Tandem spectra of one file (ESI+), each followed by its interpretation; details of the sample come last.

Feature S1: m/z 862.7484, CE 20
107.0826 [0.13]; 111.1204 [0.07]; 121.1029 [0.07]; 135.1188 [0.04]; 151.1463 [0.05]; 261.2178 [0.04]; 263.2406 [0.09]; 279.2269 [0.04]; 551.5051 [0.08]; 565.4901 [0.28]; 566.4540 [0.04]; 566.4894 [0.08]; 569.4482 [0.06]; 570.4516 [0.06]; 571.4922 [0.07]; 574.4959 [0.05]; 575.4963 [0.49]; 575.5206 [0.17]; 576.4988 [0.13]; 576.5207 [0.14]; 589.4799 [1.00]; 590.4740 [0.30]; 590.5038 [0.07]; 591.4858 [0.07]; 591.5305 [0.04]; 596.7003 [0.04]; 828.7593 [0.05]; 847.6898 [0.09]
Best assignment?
Tentative composition C53H100NO7+. A better scan would help confirm this. Observed at 7.3 min.

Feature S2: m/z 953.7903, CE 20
159.1145 [0.08]; 214.1746 [0.18]; 305.2446 [0.07] "C15H33N2O4+"; 332.2812 [0.06] "C18H38NO4+"; 341.3059 [0.15] "C21H41O3+"; 355.3074 [0.05]; 408.1413 [0.06]; 519.4091 [0.07] "C35H53NO2+•"; 547.4719 [0.06] "C35H63O4+"; 601.5238 [0.10] "C42H67NO+•"; 615.5089 [0.05] "C38H67N2O4+"; 637.3641 [0.06]; 659.5197 [0.07]; 669.5474 [0.20] "C43H73O5+"; 869.7059 [0.12] "C54H95NO7+•"; 871.7529 [0.09]; 892.6841 [0.06]; 923.7540 [0.11] "C58H101NO7+•"; 953.7884 [1.00] "C59H105N2O7+ precursor"
Best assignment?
Tentative composition C59H105N2O7+. This ion alone may not settle the call. Estimated probability 0.84. Observed at 7.3 min.

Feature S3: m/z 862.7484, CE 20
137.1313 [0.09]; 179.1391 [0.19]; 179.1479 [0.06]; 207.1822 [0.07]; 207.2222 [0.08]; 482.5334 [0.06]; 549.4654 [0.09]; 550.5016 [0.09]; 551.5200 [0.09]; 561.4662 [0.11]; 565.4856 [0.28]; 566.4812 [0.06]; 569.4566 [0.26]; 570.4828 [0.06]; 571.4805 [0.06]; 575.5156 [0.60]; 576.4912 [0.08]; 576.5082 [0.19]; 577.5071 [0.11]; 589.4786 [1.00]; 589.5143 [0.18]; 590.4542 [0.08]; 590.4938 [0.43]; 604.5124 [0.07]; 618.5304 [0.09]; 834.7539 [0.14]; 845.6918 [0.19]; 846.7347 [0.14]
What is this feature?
The ion is C53H100NO7+. A better scan would help confirm this. Observed at 7.3 min.

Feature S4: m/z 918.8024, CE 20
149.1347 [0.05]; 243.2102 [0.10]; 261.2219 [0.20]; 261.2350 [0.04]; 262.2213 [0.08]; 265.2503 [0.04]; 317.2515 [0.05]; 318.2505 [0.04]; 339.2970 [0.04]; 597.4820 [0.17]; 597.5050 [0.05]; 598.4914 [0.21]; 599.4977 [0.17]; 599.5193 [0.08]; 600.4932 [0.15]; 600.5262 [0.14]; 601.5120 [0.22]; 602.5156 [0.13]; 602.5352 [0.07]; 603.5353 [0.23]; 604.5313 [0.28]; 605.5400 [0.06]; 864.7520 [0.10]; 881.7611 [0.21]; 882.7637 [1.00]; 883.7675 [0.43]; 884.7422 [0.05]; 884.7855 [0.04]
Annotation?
The ion is C57H106NO7+. Likely class: Glycerolipids. The selected precursor is its M+2 isotope peak. Estimated probability 0.92. Observed at 7.3 min.

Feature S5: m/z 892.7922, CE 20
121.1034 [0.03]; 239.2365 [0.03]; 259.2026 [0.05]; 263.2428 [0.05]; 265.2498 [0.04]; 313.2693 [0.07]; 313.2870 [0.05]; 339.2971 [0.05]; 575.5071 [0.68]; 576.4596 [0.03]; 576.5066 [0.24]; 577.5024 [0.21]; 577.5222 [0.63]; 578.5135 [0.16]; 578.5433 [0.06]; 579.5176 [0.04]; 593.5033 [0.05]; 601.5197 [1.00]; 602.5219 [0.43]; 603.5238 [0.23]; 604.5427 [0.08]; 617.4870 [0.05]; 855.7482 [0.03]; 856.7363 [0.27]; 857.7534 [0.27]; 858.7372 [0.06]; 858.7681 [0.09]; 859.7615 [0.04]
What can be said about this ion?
The ion is C55H106NO7+. A better scan would help confirm this. Observed at 7.3 min.

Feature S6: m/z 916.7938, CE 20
243.2056 [0.06]; 243.2176 [0.04]; 261.2220 [0.27] "C18H29O+"; 263.2375 [0.08] "C18H31O+"; 317.2463 [0.09] "C21H33O2+"; 339.2889 [0.05] "C21H39O3+"; 341.2965 [0.05]; 597.4874 [0.29]; 598.4779 [0.08]; 598.5008 [0.11] "C35H68NO6+"; 599.5007 [0.40] "C39H67O4+"; 600.4908 [0.05]; 600.5187 [0.17] "C35H70NO6+"; 601.5211 [0.23] "C39H69O4+"; 602.5214 [0.13]; 603.5341 [0.41] "C39H71O4+"; 604.5369 [0.15]; 605.5408 [0.06]; 615.5076 [0.06]; 616.5060 [0.07]; 617.5122 [0.24] "C39H69O5+"; 618.5181 [0.27]; 863.7626 [0.05]; 864.7524 [0.06]; 881.7555 [1.00] "C57H101O6+"; 882.7630 [0.72] "C57H102O6+•"; 883.7656 [0.26]; 884.7761 [0.04]
Which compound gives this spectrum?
The ion is C57H106NO7+. Likely class: Glycerolipids. A better scan would help confirm this. Estimated probability 0.94. Observed at 7.3 min.

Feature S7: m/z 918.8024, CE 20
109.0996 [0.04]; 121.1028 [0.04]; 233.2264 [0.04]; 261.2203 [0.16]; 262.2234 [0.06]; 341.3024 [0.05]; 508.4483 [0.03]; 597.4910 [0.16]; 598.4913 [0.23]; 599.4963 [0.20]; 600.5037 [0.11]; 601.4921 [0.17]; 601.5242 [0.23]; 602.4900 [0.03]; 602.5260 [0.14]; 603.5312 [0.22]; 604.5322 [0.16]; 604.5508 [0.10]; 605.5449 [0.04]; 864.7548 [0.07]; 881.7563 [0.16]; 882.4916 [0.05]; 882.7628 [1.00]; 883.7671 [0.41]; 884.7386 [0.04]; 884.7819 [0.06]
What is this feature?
The ion is C57H106NO7+. Likely class: Glycerolipids. The selected precursor is its M+2 isotope peak. Estimated probability 0.93. Observed at 7.3 min.

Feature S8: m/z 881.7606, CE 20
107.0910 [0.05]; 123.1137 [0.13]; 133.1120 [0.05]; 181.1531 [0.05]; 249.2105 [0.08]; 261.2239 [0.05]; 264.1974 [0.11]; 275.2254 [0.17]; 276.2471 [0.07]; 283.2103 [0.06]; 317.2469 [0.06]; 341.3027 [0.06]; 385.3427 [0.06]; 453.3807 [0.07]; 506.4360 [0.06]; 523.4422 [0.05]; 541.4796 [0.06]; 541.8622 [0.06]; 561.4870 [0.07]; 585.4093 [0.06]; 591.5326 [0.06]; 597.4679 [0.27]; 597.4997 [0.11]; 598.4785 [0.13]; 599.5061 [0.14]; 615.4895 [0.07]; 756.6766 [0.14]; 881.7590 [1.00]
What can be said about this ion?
Tentative composition C57H101O6+. A better scan would help confirm this. Observed at 7.3 min.

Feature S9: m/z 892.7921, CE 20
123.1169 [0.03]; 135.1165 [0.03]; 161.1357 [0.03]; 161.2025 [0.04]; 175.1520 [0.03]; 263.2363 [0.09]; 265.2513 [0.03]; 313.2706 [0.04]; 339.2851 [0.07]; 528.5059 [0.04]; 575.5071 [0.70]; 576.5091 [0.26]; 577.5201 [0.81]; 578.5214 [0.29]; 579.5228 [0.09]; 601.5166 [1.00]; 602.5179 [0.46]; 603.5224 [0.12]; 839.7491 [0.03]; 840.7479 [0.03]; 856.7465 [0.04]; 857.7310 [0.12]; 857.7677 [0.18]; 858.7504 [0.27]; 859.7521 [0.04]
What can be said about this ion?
The ion is C55H106NO7+. A better scan would help confirm this. Observed at 7.3 min.

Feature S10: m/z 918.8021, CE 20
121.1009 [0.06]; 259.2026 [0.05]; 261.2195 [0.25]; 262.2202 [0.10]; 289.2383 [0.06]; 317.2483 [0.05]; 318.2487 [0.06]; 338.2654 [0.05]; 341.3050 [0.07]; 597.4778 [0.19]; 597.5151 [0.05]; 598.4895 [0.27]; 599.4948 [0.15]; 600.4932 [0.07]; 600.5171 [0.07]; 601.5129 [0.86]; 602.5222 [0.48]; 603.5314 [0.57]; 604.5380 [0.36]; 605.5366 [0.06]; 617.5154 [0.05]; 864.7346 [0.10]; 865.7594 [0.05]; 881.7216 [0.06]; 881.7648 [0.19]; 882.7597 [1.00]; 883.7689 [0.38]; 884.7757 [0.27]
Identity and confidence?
Tentative composition C57H106NO7+. The selected precursor is its M+2 isotope peak. Observed at 7.3 min.

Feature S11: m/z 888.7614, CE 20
121.1019 [0.18] "C9H13+"; 123.1182 [0.15]; 135.1154 [0.16]; 149.1346 [0.13]; 259.2149 [0.13]; 277.2171 [0.14] "C18H29O2+"; 279.2322 [0.16] "C18H31O2+"; 573.4780 [0.19] "C36H63NO4+•"; 574.4925 [0.13] "C37H66O4+•"; 575.5004 [0.50] "C37H67O4+"; 577.5164 [0.47] "C37H69O4+"; 579.5276 [0.15]; 589.4807 [0.89] "C37H65O5+"; 590.4650 [0.19]; 590.4943 [0.50]; 591.4616 [0.20] "C36H63O6+"; 591.4972 [0.99] "C37H67O5+"; 592.5019 [0.45]; 595.4748 [0.55]; 596.4786 [0.19]; 601.5145 [1.00]; 602.5201 [0.48]; 615.4882 [0.85] "C38H65NO5+•"; 616.5046 [0.55] "C39H68O5+•"; 617.5010 [0.14] "C38H67NO5+•"; 855.7216 [0.19]; 855.7620 [0.20]; 871.7484 [0.14]
What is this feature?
The ion is C55H102NO7+. Likely class: Glycerolipids. Estimated probability 0.90. Observed at 7.3 min.

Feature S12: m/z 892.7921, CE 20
109.1054 [0.04]; 239.2359 [0.05] "C16H31O+"; 245.2266 [0.04]; 259.2079 [0.04]; 263.2384 [0.08] "C18H31O+"; 265.2476 [0.04]; 313.2768 [0.04]; 319.2731 [0.04]; 575.5012 [0.64] "C37H67O4+"; 576.5050 [0.29]; 577.5171 [0.91] "C37H69O4+"; 578.5040 [0.10]; 578.5283 [0.28]; 579.5157 [0.04]; 579.5398 [0.03]; 595.4705 [0.07]; 596.4752 [0.14]; 596.4946 [0.05]; 597.4877 [0.04]; 601.5194 [1.00]; 602.5260 [0.44] "C39H70O4+•"; 603.5264 [0.16]; 839.7327 [0.05]; 857.7582 [0.32] "C55H101O6+"; 857.7906 [0.09]; 858.7367 [0.10]; 858.7651 [0.22] "C55H102O6+•"; 859.7560 [0.08]
What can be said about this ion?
The ion is C55H106NO7+. Likely class: Glycerolipids. Estimated probability 1.00. Observed at 7.3 min.

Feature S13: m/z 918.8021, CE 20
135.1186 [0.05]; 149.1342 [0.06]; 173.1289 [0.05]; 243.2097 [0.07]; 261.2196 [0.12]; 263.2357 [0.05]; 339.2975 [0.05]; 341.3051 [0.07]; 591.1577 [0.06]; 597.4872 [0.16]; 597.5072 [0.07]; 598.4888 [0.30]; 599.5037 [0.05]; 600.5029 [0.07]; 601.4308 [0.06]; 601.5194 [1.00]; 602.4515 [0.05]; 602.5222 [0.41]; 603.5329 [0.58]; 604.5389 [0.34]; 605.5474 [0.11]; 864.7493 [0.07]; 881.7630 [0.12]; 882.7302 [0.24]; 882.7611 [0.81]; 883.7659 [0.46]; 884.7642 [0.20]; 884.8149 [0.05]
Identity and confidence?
Tentative composition C57H106NO7+. The selected precursor is its M+2 isotope peak. Observed at 7.3 min.

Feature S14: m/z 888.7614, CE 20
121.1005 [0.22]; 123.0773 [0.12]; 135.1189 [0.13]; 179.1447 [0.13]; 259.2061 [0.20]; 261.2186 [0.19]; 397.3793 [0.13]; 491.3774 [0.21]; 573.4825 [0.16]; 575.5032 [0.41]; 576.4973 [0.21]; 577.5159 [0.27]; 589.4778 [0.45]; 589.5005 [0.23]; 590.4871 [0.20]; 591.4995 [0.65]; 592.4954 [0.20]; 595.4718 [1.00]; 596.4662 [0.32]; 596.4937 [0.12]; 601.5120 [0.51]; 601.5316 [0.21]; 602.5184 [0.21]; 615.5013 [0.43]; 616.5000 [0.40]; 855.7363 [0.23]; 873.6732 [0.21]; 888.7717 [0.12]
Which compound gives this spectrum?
Tentative composition C55H102NO7+. A better scan would help confirm this. Observed at 7.3 min.

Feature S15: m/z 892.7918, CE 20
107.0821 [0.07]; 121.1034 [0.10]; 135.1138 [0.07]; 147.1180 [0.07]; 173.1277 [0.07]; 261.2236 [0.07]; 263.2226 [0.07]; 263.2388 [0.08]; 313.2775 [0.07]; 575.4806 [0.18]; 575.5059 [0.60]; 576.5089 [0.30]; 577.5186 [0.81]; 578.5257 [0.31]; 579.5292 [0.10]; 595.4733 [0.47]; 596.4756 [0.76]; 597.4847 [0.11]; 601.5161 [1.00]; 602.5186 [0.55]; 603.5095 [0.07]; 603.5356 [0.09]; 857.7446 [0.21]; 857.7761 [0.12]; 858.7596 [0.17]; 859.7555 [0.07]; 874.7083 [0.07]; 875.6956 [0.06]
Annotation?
The ion is C55H106NO7+. Observed at 7.4 min.

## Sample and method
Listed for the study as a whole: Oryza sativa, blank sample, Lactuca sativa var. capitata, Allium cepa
Mass spectrometer: Waters Xevo G2 Q-Tof
Sample metadata: bio material: MAFF:JP27603; biomaterial provider: NARO Genebank; organism: Glycine max; tissue: seed; cultivar: Masshokutou
Study: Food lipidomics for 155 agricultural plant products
